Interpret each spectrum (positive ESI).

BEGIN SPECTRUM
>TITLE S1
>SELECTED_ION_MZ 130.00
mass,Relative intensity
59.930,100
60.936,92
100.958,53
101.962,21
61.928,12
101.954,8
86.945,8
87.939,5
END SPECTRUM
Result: Reads as inorganic or metal-containing ion. Confidence 0.80. RT = 950 s

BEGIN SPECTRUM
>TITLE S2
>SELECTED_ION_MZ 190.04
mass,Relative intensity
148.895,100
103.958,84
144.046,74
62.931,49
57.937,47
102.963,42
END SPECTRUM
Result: Reads as inorganic or metal-containing ion. This scan alone may not settle the call. Confidence 0.78. RT = 943 s

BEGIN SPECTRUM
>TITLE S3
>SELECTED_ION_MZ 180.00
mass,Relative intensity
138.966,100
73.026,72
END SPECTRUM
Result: Reads as inorganic or metal-containing ion. This scan alone may not settle the call. Confidence 0.78. RT = 981 s

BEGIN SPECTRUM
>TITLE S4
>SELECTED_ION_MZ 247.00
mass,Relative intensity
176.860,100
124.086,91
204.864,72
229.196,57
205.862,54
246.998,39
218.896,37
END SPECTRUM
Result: Reads as inorganic or metal-containing ion. Confidence 0.80. RT = 963 s

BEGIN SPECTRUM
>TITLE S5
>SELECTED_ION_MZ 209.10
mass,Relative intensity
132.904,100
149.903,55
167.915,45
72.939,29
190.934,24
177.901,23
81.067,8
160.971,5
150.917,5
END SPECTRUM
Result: Reads as inorganic or metal-containing ion. Confidence 0.80. RT = 963 s

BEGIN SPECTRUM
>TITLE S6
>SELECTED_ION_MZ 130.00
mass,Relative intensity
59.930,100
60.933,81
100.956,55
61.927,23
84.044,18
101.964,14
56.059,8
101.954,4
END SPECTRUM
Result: Reads as inorganic or metal-containing ion. Confidence 0.80. RT = 978 s

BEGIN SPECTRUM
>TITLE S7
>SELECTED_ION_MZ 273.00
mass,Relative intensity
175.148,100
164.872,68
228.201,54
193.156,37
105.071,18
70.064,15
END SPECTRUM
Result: Reads as inorganic or metal-containing ion. This scan alone may not settle the call. Confidence 0.78. RT = 974 s

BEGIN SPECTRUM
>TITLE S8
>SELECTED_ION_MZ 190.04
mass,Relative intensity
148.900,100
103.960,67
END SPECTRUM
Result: Reads as inorganic or metal-containing ion. This scan alone may not settle the call. Confidence 0.78. RT = 974 s

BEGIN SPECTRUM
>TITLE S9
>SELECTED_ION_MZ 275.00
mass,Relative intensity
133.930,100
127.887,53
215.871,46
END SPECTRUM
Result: Reads as inorganic or metal-containing ion. This scan alone may not settle the call. Confidence 0.78. RT = 981 s

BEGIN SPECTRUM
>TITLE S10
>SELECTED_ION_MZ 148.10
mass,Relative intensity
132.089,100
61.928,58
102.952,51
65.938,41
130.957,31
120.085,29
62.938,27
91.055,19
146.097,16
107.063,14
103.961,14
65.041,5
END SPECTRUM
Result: Reads as inorganic or metal-containing ion. This scan alone may not settle the call. Confidence 0.78. RT = 980 s

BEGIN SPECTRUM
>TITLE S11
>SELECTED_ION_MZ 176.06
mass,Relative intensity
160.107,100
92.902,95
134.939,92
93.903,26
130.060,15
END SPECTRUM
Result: Reads as inorganic or metal-containing ion. This scan alone may not settle the call. Confidence 0.78. RT = 959 s

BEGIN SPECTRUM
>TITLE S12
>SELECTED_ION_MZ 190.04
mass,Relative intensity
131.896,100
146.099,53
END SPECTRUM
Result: Reads as inorganic or metal-containing ion. This scan alone may not settle the call. Confidence 0.78. RT = 959 s

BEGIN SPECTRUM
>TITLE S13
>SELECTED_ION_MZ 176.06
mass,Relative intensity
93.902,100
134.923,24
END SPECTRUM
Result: Reads as inorganic or metal-containing ion. This scan alone may not settle the call. Confidence 0.78. RT = 979 s

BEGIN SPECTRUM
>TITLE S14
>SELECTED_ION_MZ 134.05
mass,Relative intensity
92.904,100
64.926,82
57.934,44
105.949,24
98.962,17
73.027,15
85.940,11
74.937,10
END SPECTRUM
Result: Reads as inorganic or metal-containing ion. Confidence 0.80. RT = 951 s

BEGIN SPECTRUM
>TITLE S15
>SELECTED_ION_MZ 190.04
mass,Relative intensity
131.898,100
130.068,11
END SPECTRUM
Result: Reads as inorganic or metal-containing ion. This scan alone may not settle the call. Confidence 0.78. RT = 980 s

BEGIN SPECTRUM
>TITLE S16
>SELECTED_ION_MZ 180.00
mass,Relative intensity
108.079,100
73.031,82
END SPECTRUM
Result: Reads as inorganic or metal-containing ion. This scan alone may not settle the call. Confidence 0.78. RT = 978 s

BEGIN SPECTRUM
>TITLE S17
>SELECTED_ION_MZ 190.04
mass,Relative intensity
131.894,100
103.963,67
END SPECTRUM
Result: Reads as inorganic or metal-containing ion. This scan alone may not settle the call. Confidence 0.78. RT = 961 s

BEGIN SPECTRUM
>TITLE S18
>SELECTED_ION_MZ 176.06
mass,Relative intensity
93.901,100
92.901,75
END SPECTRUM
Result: Reads as inorganic or metal-containing ion. This scan alone may not settle the call. Confidence 0.78. RT = 969 s

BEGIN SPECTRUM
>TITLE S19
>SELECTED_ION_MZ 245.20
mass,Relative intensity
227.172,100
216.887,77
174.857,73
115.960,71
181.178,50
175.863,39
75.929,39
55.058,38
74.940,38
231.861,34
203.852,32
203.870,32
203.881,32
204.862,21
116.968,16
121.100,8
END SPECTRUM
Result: Reads as inorganic or metal-containing ion. This scan alone may not settle the call. Confidence 0.78. RT = 953 s

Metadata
Instrument: ABI Sciex 5600 TripleTOF
Study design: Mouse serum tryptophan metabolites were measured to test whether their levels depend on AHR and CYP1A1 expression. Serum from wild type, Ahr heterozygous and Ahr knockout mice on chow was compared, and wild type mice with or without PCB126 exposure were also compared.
Run type: standard
This injection: chromatography: Reversed phase; ACQUITY UPLC BEH C18 (100 x 2.1mm,1.7um); material: Blood (serum)
Project: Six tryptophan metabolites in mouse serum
